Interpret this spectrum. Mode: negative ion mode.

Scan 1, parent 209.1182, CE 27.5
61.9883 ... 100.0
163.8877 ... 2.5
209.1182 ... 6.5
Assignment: Best ion formula, uncertain: C12H17O3-. Much of the strong signal is not assigned to this ion.
